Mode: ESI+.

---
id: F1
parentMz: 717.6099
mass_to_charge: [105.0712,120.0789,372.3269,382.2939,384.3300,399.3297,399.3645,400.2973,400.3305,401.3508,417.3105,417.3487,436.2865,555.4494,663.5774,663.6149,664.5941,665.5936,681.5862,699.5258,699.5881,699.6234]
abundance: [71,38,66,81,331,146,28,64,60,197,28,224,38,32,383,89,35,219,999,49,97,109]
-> Tentative composition C44H81N2O5+. Retention 538 s.

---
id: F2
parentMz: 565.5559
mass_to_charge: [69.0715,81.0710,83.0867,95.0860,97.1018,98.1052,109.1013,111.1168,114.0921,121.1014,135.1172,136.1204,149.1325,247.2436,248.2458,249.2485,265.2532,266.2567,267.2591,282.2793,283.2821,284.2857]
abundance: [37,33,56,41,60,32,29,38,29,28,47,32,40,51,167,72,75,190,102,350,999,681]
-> Tentative composition C36H71N2O2+. The selected precursor is its M+2 isotope peak. Retention 531 s.

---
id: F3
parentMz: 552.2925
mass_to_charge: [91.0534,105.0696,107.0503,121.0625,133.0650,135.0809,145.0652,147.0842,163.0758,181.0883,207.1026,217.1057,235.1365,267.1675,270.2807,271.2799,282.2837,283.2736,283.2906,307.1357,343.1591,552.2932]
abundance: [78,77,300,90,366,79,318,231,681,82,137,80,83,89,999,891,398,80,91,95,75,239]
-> Tentative composition C32H42NO7+. This scan alone may not settle the call. Retention 537 s.

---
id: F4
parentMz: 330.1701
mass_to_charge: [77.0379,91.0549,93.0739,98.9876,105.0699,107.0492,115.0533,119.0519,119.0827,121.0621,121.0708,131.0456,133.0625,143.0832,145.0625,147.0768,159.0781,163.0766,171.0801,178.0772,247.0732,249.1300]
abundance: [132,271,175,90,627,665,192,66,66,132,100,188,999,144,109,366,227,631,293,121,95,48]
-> Tentative composition C19H24NO4+. Another ion of the same compound would help confirm this. Retention 537 s.
Fragment ions: 249.1300 C18H17O+ (CH7NO3 lost); 171.0801 C12H11O+; 163.0766 C10H11O2+; 115.0533 C9H7+; 107.0492 C7H7O+; 105.0699 C8H9+; 91.0549 C7H7+; 77.0379 C6H5+

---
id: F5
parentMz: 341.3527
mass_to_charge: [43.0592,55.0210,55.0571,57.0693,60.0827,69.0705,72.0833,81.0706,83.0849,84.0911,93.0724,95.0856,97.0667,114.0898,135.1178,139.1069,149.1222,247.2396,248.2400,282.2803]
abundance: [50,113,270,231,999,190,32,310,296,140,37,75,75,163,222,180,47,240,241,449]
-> Tentative composition C21H45N2O+. Some main peaks are unassigned, so the spectrum may be mixed. Retention 530 s.

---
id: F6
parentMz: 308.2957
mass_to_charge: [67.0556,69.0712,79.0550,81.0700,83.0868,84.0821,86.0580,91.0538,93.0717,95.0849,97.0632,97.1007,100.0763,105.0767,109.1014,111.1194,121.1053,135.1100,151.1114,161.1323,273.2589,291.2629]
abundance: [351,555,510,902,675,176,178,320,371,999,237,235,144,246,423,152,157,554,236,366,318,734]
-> Neutral losses: H2O + NH3 to 273.2589. By mass alone: 109.1014 C8H13+, 97.1007 C7H13+, 84.0821 C5H10N+, 83.0868 C6H11+, 81.0700 C6H9+, 79.0550 C6H7+, 69.0712 C5H9+, 67.0556 C5H7+. Possible markers: 84.0821 (lysine or pipecolate immonium). Retention 534 s.

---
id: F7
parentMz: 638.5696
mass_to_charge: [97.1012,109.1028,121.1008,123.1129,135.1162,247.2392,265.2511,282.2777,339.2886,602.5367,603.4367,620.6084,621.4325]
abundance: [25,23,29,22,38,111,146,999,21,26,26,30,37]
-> C39H76NO5+; most likely C39H75NO5 as [M+H]+. No structure assigned. Class: Glycerolipids. Retention 538 s.
Fragment ions: 282.2777 C18H36NO+; 265.2511 C18H33O+

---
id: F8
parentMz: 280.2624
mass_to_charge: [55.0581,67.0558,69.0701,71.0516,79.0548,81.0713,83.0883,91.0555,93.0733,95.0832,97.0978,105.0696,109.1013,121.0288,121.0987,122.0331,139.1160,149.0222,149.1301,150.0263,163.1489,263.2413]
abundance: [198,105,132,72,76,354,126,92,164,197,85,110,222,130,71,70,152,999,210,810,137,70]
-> Ion formula C18H34NO+; adduct and structure open. This scan alone may not settle the call. Some main peaks are unassigned, so the spectrum may be mixed. Retention 540 s.

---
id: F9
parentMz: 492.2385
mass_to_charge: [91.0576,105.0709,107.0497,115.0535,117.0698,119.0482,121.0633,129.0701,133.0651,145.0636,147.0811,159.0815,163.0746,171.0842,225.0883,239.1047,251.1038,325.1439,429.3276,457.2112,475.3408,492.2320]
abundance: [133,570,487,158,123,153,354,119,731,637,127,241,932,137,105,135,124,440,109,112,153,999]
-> By mass alone: 129.0701 C10H9+, 105.0709 C8H9+. Retention 538 s.

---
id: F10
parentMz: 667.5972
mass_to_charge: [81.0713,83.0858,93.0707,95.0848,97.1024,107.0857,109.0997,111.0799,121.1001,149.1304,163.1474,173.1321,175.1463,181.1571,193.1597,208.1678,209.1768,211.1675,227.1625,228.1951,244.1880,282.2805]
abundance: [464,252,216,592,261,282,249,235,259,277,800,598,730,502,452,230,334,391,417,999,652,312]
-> By mass alone: 107.0857 C8H11+, 97.1024 C7H13+, 93.0707 C7H9+, 83.0858 C6H11+, 81.0713 C6H9+. Retention 539 s.

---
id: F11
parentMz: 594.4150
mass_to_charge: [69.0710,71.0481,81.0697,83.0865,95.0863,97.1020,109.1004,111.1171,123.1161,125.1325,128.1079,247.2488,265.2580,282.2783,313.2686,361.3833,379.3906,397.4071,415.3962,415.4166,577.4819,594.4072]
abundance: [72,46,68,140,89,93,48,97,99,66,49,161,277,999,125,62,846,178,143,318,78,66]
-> Tentative composition C30H61NO8P+. Class: Glycerophospholipids. This scan alone may not settle the call. Retention 530 s.
Candidates for C30H60NO8P [M+H]+, with the chance of each: CCCCCCCCCCCCCCCC(=O)NCCOP(=O)(O)OCC(O)COC(=O)CCCCCCCC 22%; none of these 78%
Fragment ions: 594.4072 C30H61NO8P+ (precursor); 415.4166 C26H55O3+; 415.3962 C29H51O+; 397.4071 C26H53O2+; 361.3833 C26H49+; 282.2783 C18H36NO+; 128.1079 C7H14NO+; 125.1325 C9H17+; 123.1161 C9H15+; 111.1171 C8H15+; 109.1004 C8H13+; 97.1020 C7H13+; 95.0863 C7H11+; 83.0865 C6H11+; 81.0697 C6H9+; 71.0481 C4H7O+; 69.0710 C5H9+

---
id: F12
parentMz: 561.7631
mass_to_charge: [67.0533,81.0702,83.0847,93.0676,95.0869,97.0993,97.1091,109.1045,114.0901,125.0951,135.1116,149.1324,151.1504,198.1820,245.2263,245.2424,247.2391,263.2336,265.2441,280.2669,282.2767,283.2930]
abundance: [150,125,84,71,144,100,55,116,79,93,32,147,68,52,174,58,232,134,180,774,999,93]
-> By mass alone: 95.0869 C7H11+, 83.0847 C6H11+, 81.0702 C6H9+. Retention 527 s.

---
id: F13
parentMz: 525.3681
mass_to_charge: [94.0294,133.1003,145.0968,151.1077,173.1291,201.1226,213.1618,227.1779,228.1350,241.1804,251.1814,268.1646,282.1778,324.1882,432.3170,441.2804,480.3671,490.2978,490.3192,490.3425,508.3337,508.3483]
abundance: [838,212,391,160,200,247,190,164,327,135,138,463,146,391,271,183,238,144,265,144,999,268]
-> Tentative composition C32H49N2O4+. Retention 536 s.

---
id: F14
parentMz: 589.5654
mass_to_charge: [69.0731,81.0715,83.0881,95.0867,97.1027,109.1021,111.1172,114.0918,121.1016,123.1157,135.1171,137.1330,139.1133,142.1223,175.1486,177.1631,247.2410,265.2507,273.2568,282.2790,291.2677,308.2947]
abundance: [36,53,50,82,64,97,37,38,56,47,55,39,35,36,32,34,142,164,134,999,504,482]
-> Tentative composition C38H73N2O2+. Retention 539 s.
Fragment ions: 308.2947 C20H38NO+; 291.2677 C20H35O+; 282.2790 C18H36NO+; 273.2568 C20H33+; 247.2410 C18H31+; 135.1171 C10H15+; 123.1157 C9H15+; 121.1016 C9H13+; 109.1021 C8H13+; 97.1027 C7H13+; 95.0867 C7H11+; 81.0715 C6H9+

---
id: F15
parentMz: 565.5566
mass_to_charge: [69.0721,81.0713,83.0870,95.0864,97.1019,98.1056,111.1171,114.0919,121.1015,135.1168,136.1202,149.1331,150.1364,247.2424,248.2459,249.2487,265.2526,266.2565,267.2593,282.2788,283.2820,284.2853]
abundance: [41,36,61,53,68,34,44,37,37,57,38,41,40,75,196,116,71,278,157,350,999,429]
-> Tentative composition C36H71N2O2+. The selected precursor is its M+2 isotope peak. Retention 527 s.

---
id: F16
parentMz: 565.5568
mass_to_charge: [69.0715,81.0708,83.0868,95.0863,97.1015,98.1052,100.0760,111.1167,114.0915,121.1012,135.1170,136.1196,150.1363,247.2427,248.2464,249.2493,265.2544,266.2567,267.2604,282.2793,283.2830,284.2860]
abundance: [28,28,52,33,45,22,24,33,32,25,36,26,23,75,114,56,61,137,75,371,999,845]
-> Tentative composition C36H71N2O2+. The selected precursor is its M+2 isotope peak. Retention 525 s.

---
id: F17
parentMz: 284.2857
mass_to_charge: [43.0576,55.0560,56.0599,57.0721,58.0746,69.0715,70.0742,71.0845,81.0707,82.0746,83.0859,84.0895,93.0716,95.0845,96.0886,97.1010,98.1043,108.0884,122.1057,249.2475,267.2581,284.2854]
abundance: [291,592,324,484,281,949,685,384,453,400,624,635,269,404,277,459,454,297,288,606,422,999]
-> Neutral losses: NH3 to 267.2581, H2O + NH3 to 249.2475. By mass alone: 83.0859 C6H11+, 81.0707 C6H9+, 71.0845 C5H11+. Retention 532 s.

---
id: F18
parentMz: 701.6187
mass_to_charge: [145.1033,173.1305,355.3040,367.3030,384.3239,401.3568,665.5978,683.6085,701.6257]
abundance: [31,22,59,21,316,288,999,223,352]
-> [M+H]+ of C44H80N2O4; a weak lead is CCCCCCC(O)CCCCCCCCCCC(=O)NCc1cccc(CNC(=O)CCCCCCCCCCC(O)CCCCCC)c1 or something close to it. Class: Fatty Acyls. Retention 539 s.
Candidates for C44H80N2O4 [M+H]+, with the chance of each: CCCCCCC(O)CCCCCCCCCCC(=O)NCc1cccc(CNC(=O)CCCCCCCCCCC(O)CCCCCC)c1 55%; CCCCCCC(O)CCCCCCCCCCC(=O)NCc1ccc(CNC(=O)CCCCCCCCCCC(O)CCCCCC)cc1 5%; none of these 40%
Fragment ions: 701.6257 C44H81N2O4+ (precursor); 683.6085 C44H79N2O3+ (H2O lost); 665.5978 C44H77N2O2+ (2 H2O lost); 401.3568 C26H45N2O+

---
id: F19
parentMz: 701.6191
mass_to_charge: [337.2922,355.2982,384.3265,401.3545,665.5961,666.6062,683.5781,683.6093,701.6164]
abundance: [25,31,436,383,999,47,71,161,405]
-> [M+H]+ of C44H80N2O4; a weak lead is CCCCCCC(O)CCCCCCCCCCC(=O)NCc1cccc(CNC(=O)CCCCCCCCCCC(O)CCCCCC)c1 or something close to it. Class: Fatty Acyls. Retention 537 s.
Candidates for C44H80N2O4 [M+H]+, with the chance of each: CCCCCCC(O)CCCCCCCCCCC(=O)NCc1cccc(CNC(=O)CCCCCCCCCCC(O)CCCCCC)c1 55%; CCCCCCC(O)CCCCCCCCCCC(=O)NCc1ccc(CNC(=O)CCCCCCCCCCC(O)CCCCCC)cc1 5%; none of these 40%
Fragment ions: 701.6164 C44H81N2O4+ (precursor); 683.6093 C44H79N2O3+ (H2O lost); 665.5961 C44H77N2O2+ (2 H2O lost); 401.3545 C26H45N2O+; 384.3265 C26H42NO+

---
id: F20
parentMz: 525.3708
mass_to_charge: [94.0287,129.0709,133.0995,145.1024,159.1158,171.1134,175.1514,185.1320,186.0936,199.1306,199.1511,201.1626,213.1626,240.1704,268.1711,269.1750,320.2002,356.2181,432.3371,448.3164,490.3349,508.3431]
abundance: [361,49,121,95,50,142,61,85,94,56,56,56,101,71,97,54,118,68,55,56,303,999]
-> Neutral losses: NH3 to 508.3431, H2O + NH3 to 490.3349. By mass alone: 145.1024 C11H13+. Retention 534 s.

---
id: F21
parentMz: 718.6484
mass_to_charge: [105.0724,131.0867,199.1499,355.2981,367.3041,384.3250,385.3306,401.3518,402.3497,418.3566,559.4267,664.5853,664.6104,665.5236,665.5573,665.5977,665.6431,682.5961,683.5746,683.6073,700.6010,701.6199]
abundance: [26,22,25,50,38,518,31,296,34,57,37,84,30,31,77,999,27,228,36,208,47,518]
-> Tentative composition C44H84N3O4+. Retention 541 s.
Candidates for C44H80N2O4 [M+NH4]+, with the chance of each: CCCCCCC(O)CCCCCCCCCCC(=O)NCc1cccc(CNC(=O)CCCCCCCCCCC(O)CCCCCC)c1 30%; CCCCCCC(O)CCCCCCCCCCC(=O)NCc1ccc(CNC(=O)CCCCCCCCCCC(O)CCCCCC)cc1 8%; none of these 62%
Fragment ions: 701.6199 C44H81N2O4+ (NH3 lost); 683.6073 C44H79N2O3+ (H2O + NH3 lost); 665.5977 C44H77N2O2+ (2 H2O + NH3 lost); 401.3518 C26H45N2O+

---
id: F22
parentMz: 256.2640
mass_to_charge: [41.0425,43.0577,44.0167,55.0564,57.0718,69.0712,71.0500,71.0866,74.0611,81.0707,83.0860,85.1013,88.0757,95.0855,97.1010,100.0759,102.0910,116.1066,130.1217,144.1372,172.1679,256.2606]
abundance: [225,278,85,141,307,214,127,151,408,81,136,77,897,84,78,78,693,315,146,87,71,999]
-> Candidate ion formulas, none certain: C16H34NO+, score 0.83. Top candidate: [M+H]+ of C16H33NO. Assuming C16H34NO+: fragments: 144.1372 C8H18NO+, 130.1217 C7H16NO+, 116.1066 C6H14NO+, 102.0910 C5H12NO+, 100.0759 C5H10NO+, 97.1010 C7H13+, 95.0855 C7H11+, 88.0757 C4H10NO+, 85.1013 C6H13+, 83.0860 C6H11+, 81.0707 C6H9+, 74.0611 C3H8NO+, 71.0866 C5H11+, 71.0500 C4H7O+, 69.0712 C5H9+. Retention 522 s.

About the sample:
Source given for the study: unidentified soil organisms
Instrument: TripleTOF 5600
Study design: Untargeted metabolomics of soil samples was used to study how soil metabolites change under different nitrogen deposition conditions.
Method: positive mode, TripleTOF 5600
Material: soil
Dataset: Nitrogen deposition soil samples
Repository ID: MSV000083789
